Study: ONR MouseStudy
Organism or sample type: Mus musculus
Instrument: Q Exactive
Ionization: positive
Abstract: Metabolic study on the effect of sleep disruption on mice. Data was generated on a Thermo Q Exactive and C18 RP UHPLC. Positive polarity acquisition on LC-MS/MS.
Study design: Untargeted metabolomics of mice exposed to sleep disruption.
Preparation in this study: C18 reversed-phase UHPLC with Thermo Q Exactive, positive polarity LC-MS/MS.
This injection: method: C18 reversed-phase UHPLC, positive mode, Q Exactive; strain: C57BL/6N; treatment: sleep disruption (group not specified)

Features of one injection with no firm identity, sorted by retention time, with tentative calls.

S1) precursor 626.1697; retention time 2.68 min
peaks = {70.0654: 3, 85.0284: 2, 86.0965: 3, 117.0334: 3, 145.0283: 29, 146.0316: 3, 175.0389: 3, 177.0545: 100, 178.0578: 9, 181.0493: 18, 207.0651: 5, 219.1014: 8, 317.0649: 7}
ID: Main product ions: 317.0649 C16H13O7+, 219.1014 C13H15O3+, 207.0651 C11H11O4+, 181.0493 C9H9O4+, 177.0545 C10H9O3+, 145.0283 C9H5O2+. Ion C27H32NO16+, likely [M+NH4]+ of C27H28O16; structure open. Confidence 0.74.

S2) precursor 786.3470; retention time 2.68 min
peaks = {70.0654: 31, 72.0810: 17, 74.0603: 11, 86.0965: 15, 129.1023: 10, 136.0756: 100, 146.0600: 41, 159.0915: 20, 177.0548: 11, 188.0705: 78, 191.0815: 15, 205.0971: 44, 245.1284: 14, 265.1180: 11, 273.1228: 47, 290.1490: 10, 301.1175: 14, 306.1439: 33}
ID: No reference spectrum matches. No confident formula. Small ions: 159.0915 C10H11N2+, 129.1023 C6H13N2O+, 86.0965 C5H12N+, 74.0603 C3H8NO+, 72.0810 C4H10N+, 70.0654 C4H8N+. Commonly read as 159.0915 (tryptophan immonium), 86.0965 (leucine or isoleucine immonium), 70.0654 (proline immonium), though other structures fit.

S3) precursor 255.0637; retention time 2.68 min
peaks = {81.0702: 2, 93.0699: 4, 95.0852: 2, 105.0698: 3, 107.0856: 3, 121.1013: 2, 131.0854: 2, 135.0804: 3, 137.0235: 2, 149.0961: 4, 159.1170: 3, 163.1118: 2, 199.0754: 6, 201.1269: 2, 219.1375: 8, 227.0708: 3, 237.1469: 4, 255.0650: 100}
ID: Main product ions: 227.0708 C14H11O3+, 199.0754 C13H11O2+, 137.0235 C7H5O3+. Ion formula C15H11O4+; adduct and structure open. May be an in-source fragment.

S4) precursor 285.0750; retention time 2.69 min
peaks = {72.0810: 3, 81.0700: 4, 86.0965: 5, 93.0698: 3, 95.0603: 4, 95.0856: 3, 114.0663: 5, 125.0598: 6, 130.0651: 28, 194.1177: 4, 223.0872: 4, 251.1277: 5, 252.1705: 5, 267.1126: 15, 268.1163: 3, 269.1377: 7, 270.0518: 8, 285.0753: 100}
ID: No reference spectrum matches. No confident formula. Small ions: 130.0651 C9H8N+, 125.0598 C7H9O2+, 95.0856 C7H11+, 95.0603 C5H7N2+, 93.0698 C7H9+, 86.0965 C5H12N+, 81.0700 C6H9+, 72.0810 C4H10N+. Commonly read as 130.0651 (indole methylene), 86.0965 (leucine or isoleucine immonium), though other structures fit.

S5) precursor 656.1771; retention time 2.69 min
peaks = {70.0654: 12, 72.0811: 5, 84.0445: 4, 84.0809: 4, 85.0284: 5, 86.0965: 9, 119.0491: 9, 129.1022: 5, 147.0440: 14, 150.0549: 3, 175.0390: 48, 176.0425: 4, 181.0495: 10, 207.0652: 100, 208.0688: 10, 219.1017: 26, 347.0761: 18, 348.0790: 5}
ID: Best ion formula, uncertain: C28H34NO17+. Confidence 0.80.

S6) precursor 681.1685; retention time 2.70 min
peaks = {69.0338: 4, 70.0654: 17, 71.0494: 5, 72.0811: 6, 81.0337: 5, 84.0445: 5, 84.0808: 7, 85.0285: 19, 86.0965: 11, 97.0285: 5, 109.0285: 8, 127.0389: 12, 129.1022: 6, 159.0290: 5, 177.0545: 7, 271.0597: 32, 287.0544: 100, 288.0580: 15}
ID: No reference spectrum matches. No confident formula. Small ions: 109.0285 C6H5O2+, 97.0285 C5H5O2+, 86.0965 C5H12N+, 85.0285 C4H5O2+, 84.0808 C5H10N+, 84.0445 C4H6NO+, 72.0811 C4H10N+, 70.0654 C4H8N+. Commonly read as 70.0654 (proline immonium), though other structures fit.

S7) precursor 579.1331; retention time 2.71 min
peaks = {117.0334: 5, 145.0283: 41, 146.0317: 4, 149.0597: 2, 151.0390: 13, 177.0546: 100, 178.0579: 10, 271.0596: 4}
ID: Best ion formula, uncertain: C26H27O15+. Confidence 0.79.

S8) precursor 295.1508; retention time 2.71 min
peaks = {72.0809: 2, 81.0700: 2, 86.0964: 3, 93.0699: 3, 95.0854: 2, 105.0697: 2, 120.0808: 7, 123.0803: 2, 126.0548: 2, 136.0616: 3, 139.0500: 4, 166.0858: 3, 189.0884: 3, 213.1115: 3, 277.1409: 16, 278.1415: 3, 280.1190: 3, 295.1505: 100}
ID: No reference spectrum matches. Ranked ion formulas (unconfirmed): C11H23N2O7+, score 0.11. Losses from the precursor: H2O to 277.1409. Small ions: 105.0697 C8H9+, 95.0854 C7H11+, 93.0699 C7H9+, 86.0964 C5H12N+, 81.0700 C6H9+, 72.0809 C4H10N+. Commonly read as 86.0964 (leucine or isoleucine immonium), though other structures fit.

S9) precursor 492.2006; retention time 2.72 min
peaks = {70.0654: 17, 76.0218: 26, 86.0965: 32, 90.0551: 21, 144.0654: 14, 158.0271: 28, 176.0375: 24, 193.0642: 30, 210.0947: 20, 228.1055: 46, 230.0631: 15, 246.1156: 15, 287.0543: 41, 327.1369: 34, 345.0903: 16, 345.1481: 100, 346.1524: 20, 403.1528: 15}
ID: Best ion formula, uncertain: C20H34N3O9S+. Confidence 0.74.

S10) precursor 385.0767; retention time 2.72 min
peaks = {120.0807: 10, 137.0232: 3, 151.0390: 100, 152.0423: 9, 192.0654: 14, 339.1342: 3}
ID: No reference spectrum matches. Ranked ion formulas (unconfirmed): C20H18ClN2O2S+, score 0.24. Small ions: 120.0807 C8H10N+.

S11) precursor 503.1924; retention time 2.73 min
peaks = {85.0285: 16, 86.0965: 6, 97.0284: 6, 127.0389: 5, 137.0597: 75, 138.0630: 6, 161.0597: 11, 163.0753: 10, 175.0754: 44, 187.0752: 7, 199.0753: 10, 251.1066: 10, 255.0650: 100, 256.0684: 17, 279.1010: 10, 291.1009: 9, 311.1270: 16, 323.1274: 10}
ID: [M+H-H2O]+ of C26H32O11; a weak lead is Dehydrodiconiferyl alcohol 4-O-beta-D-glucopyranoside, COc1cc(C2Oc3c(OC)cc(C=CCO)cc3C2CO)ccc1OC1OC(CO)C(O)C(O)C1O or something close to it. Confidence 0.60.
Candidates for C26H32O11 [M+H-H2O]+, with the chance of each: 0.34 Dehydrodiconiferyl alcohol 4-O-beta-D-glucopyranoside, COc1cc(C2Oc3c(OC)cc(C=CCO)cc3C2CO)ccc1OC1OC(CO)C(O)C(O)C1O; 0.66 something else

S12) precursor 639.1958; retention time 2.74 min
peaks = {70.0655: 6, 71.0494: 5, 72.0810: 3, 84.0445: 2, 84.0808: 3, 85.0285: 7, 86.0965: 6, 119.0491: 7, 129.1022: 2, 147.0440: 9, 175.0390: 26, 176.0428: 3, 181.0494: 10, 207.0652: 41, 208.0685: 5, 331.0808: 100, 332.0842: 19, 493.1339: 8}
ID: Ion C29H35O16+, likely [M+H]+ of C29H34O16; structure open. Confidence 0.74.

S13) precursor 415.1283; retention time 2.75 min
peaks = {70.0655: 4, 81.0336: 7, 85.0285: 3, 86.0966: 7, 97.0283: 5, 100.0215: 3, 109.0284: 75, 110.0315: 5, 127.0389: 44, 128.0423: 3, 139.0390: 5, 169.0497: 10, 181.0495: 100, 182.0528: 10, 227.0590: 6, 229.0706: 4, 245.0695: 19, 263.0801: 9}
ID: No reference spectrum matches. Ranked ion formulas (unconfirmed): C16H23N4O7S+, score 0.16. Small ions: 86.0966 C5H12N+, 81.0336 C5H5O+.

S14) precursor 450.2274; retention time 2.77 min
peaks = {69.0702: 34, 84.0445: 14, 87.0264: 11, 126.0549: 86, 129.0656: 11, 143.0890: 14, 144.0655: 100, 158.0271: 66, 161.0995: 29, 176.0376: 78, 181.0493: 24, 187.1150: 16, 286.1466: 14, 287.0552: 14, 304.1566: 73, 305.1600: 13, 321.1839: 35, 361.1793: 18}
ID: Peaks explained: 176.0376 C6H10NO3S+, 144.0655 C6H10NO3+, 126.0549 C6H8NO2+. Ion C19H36N3O7S+, likely [M+H]+ of C19H35N3O7S; structure open. Confidence 0.78.

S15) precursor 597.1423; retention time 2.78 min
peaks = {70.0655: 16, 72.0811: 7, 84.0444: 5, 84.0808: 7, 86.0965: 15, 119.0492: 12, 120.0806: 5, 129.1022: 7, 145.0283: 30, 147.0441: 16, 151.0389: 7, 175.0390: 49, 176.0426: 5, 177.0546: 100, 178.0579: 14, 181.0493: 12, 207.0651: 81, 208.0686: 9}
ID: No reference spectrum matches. No confident formula. Small ions: 120.0806 C8H10N+, 86.0965 C5H12N+, 84.0808 C5H10N+, 84.0444 C4H6NO+, 72.0811 C4H10N+, 70.0655 C4H8N+. Commonly read as 70.0655 (proline immonium), though other structures fit.

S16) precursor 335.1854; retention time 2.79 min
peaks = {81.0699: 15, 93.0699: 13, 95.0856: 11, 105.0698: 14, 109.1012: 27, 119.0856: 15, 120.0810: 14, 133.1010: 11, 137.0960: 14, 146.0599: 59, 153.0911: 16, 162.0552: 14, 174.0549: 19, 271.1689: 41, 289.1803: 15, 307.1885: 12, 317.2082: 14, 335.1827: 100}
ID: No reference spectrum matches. No confident formula. Losses from the precursor: CH2O2 to 289.1803, CH2O2 + H2O to 271.1689. Small ions: 133.1010 C10H13+, 120.0810 C8H10N+, 119.0856 C9H11+, 109.1012 C8H13+, 105.0698 C8H9+, 95.0856 C7H11+, 93.0699 C7H9+, 81.0699 C6H9+. Commonly read as 120.0810 (phenylalanine immonium), though other structures fit.

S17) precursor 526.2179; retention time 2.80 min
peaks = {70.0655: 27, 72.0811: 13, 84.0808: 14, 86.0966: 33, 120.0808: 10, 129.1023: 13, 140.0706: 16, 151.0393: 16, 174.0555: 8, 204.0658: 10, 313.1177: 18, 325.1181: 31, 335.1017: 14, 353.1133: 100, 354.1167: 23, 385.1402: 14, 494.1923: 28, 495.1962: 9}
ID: Best ion formula, uncertain: C27H32N3O8+. Confidence 0.53.

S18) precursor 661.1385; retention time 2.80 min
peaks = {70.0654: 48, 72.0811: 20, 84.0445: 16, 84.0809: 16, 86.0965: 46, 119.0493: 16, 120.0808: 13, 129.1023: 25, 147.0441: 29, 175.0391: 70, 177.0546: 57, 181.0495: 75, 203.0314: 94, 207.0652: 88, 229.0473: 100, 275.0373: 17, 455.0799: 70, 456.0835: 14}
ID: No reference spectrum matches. No confident formula. Small ions: 120.0808 C8H10N+, 86.0965 C5H12N+, 84.0809 C5H10N+, 84.0445 C4H6NO+, 72.0811 C4H10N+, 70.0654 C4H8N+. Commonly read as 86.0965 (leucine or isoleucine immonium), 84.0809 (lysine or pipecolate immonium), 84.0445 (glutamate or glutamine fragment), though other structures fit.

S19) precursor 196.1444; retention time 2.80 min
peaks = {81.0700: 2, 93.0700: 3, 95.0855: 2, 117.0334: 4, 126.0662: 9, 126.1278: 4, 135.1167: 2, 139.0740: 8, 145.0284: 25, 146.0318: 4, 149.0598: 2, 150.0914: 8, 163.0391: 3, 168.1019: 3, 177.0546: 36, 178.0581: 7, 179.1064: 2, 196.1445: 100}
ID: Best ion formula, uncertain: C10H18N3O+. This spectrum alone may not be enough to confirm it.

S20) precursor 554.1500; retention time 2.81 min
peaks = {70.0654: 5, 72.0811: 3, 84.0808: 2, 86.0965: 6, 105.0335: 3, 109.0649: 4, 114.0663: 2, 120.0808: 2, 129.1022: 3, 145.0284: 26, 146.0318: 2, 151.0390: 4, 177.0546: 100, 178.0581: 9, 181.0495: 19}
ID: Ion C24H28NO14+, likely [M+NH4]+ of C24H24O14; structure open. Confidence 0.71.
Candidates for C24H24O14 [M+NH4]+, with the chance of each: 0.07 COc1cc(C=CC(=O)OC(C(O)C(=O)O)C(O)C(OC(=O)c2ccc(O)c(OC)c2)C(=O)O)ccc1O (in silico); 0.06 COc1cc(C=CC(=O)OC(C(=O)O)C(O)C(O)C(OC(=O)c2ccc(O)c(OC)c2)C(=O)O)ccc1O (in silico); 0.87 something else

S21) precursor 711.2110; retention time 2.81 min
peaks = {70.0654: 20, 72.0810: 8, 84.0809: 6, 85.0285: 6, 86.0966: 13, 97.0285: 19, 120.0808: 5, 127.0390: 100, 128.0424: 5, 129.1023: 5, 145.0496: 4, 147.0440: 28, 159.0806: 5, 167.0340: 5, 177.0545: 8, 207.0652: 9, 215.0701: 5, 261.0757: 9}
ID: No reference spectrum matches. No confident formula. Small ions: 129.1023 C6H13N2O+, 97.0285 C5H5O2+, 86.0966 C5H12N+, 85.0285 C4H5O2+, 84.0809 C5H10N+, 72.0810 C4H10N+, 70.0654 C4H8N+. Commonly read as 70.0654 (proline immonium), though other structures fit.

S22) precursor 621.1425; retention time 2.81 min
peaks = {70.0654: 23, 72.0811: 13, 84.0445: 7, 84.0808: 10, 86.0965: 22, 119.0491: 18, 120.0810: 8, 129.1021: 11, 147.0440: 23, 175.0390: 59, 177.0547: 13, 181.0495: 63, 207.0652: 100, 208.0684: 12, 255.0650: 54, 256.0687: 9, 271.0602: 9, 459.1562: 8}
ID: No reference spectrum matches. No confident formula. Small ions: 120.0810 C8H10N+, 86.0965 C5H12N+, 84.0808 C5H10N+, 84.0445 C4H6NO+, 72.0811 C4H10N+, 70.0654 C4H8N+. Commonly read as 86.0965 (leucine or isoleucine immonium), 70.0654 (proline immonium), though other structures fit.

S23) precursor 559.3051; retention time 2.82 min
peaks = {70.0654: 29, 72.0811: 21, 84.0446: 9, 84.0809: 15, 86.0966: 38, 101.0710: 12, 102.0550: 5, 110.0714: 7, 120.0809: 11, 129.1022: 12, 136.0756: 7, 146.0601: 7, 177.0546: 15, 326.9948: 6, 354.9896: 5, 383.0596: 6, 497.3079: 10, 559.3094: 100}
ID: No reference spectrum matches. No confident formula. Small ions: 120.0809 C8H10N+, 102.0550 C4H8NO2+, 101.0710 C4H9N2O+, 86.0966 C5H12N+, 84.0809 C5H10N+, 84.0446 C4H6NO+, 72.0811 C4H10N+, 70.0654 C4H8N+. Commonly read as 120.0809 (phenylalanine immonium), 86.0966 (leucine or isoleucine immonium), 84.0809 (lysine or pipecolate immonium), though other structures fit.

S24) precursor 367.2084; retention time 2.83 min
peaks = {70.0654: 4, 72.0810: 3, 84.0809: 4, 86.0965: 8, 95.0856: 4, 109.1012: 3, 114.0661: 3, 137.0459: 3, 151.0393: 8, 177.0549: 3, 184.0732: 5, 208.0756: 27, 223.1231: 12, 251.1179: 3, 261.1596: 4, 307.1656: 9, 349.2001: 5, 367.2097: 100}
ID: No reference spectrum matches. Ranked ion formulas (unconfirmed): C16H27N6O4+, score 0.62. If right, neutral C16H26N6O4, [M+H]+. Small ions: 114.0661 C4H8N3O+, 109.1012 C8H13+, 95.0856 C7H11+, 86.0965 C5H12N+, 84.0809 C5H10N+, 72.0810 C4H10N+, 70.0654 C4H8N+.

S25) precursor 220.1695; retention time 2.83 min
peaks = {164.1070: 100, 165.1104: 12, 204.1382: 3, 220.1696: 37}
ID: Ion C14H22NO+, likely [M+H]+ of C14H21NO; structure open. Confidence 0.90.
Candidates for C14H21NO [M+H]+, with the chance of each: 0.11 6-Ethoxy-2,3,4-trimethyl-1,2,3,4-tetrahydroquinoline, CCOc1ccc2c(c1)C(C)CC(C)(C)N2; 0.89 something else
